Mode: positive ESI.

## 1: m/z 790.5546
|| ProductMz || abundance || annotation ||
|| 111.111 || 112 ||  ||
|| 132.066 || 119 || C5H10NO3+ ||
|| 175.040 || 112 ||  ||
|| 184.073 || 1000 ||  ||
|| 203.109 || 125 ||  ||
|| 210.236 || 104 ||  ||
|| 264.269 || 87 || C18H34N+ ||
|| 284.198 || 119 ||  ||
|| 285.047 || 117 ||  ||
|| 373.201 || 108 || C22H29O5+ ||
|| 378.044 || 87 ||  ||
|| 382.921 || 106 ||  ||
|| 391.975 || 91 ||  ||
|| 405.887 || 93 ||  ||
|| 421.272 || 121 ||  ||
|| 424.911 || 89 ||  ||
|| 437.825 || 119 ||  ||
|| 489.930 || 110 ||  ||
|| 497.022 || 87 ||  ||
|| 523.831 || 91 ||  ||
|| 557.216 || 95 ||  ||
|| 560.686 || 91 ||  ||
|| 564.864 || 91 ||  ||
|| 589.259 || 91 ||  ||
|| 590.002 || 87 ||  ||
|| 605.541 || 93 ||  ||
|| 605.652 || 127 ||  ||
|| 606.548 || 89 ||  ||
|| 607.552 || 178 ||  ||
|| 615.964 || 100 ||  ||
|| 648.849 || 136 ||  ||
|| 652.988 || 100 ||  ||
|| 665.092 || 127 ||  ||
|| 675.007 || 91 ||  ||
|| 737.146 || 125 ||  ||
|| 788.610 || 117 ||  ||
Interpretation: Ion formula probably C42H81NO10P+. A better scan would help confirm this. RT = 381 s

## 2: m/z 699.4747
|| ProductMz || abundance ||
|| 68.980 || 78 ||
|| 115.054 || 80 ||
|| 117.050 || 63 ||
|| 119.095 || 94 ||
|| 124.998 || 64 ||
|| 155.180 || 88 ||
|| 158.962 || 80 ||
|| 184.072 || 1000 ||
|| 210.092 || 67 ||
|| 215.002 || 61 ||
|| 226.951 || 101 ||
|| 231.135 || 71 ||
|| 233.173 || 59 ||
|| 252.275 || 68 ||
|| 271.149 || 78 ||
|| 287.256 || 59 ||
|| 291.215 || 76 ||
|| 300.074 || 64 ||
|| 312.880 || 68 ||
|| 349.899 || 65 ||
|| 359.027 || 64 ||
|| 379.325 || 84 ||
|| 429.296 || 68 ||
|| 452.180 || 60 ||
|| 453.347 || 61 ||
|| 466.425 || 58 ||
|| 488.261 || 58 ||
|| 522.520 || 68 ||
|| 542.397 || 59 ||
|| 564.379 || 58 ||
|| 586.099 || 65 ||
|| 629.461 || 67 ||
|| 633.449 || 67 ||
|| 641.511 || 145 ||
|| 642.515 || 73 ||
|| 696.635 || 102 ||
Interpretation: Small ions: 155.180 C11H23+, 115.054 C9H7+. No formula scored well. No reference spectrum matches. RT = 676 s

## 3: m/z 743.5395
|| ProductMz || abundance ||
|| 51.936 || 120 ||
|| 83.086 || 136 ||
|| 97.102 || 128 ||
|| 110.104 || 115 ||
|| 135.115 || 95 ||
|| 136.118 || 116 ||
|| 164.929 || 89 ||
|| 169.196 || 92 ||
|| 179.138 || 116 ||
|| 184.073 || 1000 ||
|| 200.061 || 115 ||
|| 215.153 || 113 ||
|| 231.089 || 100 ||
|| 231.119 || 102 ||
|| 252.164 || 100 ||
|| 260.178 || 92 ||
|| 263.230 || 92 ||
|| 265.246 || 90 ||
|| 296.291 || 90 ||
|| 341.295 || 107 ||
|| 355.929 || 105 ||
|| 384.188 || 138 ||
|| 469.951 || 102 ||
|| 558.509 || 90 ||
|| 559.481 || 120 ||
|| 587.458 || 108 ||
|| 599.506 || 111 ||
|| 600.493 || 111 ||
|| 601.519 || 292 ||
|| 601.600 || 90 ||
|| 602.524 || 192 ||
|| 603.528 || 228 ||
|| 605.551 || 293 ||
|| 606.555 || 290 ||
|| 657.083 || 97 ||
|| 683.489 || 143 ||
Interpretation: Ion formula probably C41H77NO8P+. The selected precursor is its M+1 isotope peak. RT = 511 s

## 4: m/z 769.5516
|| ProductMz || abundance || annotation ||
|| 82.071 || 74 ||  ||
|| 86.096 || 81 || C5H12N+ ||
|| 95.085 || 72 || C7H11+ ||
|| 101.067 || 75 ||  ||
|| 109.104 || 96 ||  ||
|| 117.067 || 73 || C4H9N2O2+ ||
|| 123.115 || 72 || C9H15+ ||
|| 124.015 || 75 || C2H7NO3P+ ||
|| 131.086 || 68 || C10H11+ ||
|| 146.985 || 75 ||  ||
|| 157.100 || 81 || C12H13+ ||
|| 176.076 || 75 ||  ||
|| 184.073 || 1000 ||  ||
|| 185.080 || 133 || C9H13O4+ ||
|| 186.078 || 73 ||  ||
|| 187.149 || 71 || C14H19+ ||
|| 193.193 || 84 || C14H25+ ||
|| 210.132 || 87 || C8H20NO5+ ||
|| 239.087 || 68 ||  ||
|| 277.963 || 72 ||  ||
|| 297.264 || 71 ||  ||
|| 314.270 || 74 || C18H36NO3+ ||
|| 339.284 || 71 ||  ||
|| 341.305 || 107 ||  ||
|| 395.312 || 74 ||  ||
|| 565.559 || 69 ||  ||
|| 605.682 || 89 ||  ||
|| 624.503 || 291 ||  ||
|| 625.505 || 333 ||  ||
|| 626.526 || 142 || C37H73NO4P+ ||
|| 627.532 || 354 ||  ||
|| 628.537 || 126 ||  ||
|| 630.632 || 95 ||  ||
|| 636.528 || 73 ||  ||
|| 706.467 || 73 ||  ||
|| 710.514 || 104 || C40H73NO7P+ loss of C2H5NO ||
Interpretation: Ion formula probably C42H78N2O8P+. RT = 568 s

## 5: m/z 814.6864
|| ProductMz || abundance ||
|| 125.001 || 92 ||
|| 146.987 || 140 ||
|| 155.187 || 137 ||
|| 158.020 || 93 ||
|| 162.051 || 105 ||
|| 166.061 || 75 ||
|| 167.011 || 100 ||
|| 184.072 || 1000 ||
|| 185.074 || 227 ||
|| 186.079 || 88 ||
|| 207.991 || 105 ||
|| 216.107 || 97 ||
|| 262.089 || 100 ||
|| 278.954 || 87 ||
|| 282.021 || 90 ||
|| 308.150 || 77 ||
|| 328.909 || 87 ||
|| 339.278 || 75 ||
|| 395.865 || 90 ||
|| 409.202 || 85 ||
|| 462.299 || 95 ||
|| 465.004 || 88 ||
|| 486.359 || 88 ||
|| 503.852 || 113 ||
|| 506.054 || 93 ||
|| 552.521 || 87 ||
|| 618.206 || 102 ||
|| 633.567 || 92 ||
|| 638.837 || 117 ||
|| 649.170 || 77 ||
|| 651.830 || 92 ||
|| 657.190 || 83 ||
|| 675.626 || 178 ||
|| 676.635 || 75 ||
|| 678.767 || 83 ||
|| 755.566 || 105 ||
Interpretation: Ion formula probably C47H94N2O6P+. The selected precursor is its M+1 isotope peak. RT = 414 s

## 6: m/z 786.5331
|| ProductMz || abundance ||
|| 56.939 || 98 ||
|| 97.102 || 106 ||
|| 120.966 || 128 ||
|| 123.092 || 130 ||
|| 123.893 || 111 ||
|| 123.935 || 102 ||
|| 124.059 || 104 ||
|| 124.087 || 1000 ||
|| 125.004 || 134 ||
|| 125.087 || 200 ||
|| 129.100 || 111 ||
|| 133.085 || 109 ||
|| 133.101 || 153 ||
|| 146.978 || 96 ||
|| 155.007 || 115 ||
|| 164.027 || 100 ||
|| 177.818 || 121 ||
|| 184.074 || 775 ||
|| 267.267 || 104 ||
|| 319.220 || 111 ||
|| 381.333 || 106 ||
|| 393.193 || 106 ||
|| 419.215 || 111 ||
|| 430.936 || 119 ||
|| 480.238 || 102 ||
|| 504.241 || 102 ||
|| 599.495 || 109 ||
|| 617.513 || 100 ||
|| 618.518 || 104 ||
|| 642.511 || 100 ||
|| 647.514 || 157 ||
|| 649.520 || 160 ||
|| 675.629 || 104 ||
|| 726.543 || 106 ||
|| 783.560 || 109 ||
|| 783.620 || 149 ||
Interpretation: Small ions: 133.101 C10H13+, 123.092 C7H11N2+, 97.102 C7H13+. No formula scored well. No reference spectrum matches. RT = 773 s

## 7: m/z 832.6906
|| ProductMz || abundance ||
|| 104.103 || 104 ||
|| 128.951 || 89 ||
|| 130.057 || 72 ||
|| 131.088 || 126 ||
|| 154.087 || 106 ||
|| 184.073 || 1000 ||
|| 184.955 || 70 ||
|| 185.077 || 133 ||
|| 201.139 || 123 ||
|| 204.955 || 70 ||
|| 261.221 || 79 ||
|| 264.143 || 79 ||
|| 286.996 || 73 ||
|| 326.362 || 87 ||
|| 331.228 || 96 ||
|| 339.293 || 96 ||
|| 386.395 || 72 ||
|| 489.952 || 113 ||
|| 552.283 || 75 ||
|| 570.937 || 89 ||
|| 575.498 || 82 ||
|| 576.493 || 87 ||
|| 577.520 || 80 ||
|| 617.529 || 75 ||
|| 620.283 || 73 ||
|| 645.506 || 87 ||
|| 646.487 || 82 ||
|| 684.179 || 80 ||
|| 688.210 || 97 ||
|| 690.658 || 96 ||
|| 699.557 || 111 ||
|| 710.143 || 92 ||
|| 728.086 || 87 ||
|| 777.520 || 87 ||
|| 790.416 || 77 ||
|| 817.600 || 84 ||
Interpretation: Ion formula probably C47H96N2O7P+. RT = 454 s

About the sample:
Organism listed for the study: Homo sapiens
Instrument: maXis
Preparation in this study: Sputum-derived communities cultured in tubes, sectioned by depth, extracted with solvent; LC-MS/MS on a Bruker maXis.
Treatment: untreated
Material: sputum culture section
Title: 3D WinCF Tubes
